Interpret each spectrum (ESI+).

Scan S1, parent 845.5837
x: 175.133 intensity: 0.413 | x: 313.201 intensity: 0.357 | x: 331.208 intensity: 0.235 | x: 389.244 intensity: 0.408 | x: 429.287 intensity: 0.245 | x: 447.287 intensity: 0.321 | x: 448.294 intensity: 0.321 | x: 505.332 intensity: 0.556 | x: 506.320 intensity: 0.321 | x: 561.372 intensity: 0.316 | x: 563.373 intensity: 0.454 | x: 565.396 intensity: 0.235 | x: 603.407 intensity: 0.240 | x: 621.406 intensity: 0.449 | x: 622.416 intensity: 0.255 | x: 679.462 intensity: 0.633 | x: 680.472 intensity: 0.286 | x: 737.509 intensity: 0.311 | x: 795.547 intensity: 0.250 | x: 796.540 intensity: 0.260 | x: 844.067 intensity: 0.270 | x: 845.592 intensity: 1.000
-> No confident match or formula. RT 7.5 min.

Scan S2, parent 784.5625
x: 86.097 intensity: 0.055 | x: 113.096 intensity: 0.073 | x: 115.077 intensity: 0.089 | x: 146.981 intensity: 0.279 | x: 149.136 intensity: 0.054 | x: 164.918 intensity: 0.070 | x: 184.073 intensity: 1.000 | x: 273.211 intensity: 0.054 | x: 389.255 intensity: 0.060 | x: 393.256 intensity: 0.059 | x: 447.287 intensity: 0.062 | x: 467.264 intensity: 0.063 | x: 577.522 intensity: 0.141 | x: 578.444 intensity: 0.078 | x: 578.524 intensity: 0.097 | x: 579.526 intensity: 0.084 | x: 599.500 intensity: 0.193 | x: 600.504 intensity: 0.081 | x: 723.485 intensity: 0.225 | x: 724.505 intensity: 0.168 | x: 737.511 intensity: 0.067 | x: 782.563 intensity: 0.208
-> Fragments with one fitting formula: 113.096 C7H13O+, 86.097 C5H12N+. RT 7.1 min.

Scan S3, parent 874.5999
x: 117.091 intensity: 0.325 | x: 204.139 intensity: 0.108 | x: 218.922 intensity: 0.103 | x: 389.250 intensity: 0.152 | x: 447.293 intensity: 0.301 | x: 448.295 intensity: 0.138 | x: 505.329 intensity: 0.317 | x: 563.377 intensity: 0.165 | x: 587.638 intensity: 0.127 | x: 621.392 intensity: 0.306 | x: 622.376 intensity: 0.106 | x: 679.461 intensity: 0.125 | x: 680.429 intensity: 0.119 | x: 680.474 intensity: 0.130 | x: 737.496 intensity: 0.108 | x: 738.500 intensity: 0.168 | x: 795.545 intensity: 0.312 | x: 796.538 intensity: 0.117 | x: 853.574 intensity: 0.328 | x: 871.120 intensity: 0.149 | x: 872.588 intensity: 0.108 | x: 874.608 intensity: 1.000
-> Fragments with one fitting formula: 117.091 C6H13O2+. RT 7.8 min.

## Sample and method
Sample origin: Mus musculus
Mass spectrometer: impact
Sample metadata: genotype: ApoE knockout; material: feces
Data set: ApoE-Knockout Mice Hypoxia Antibiotics
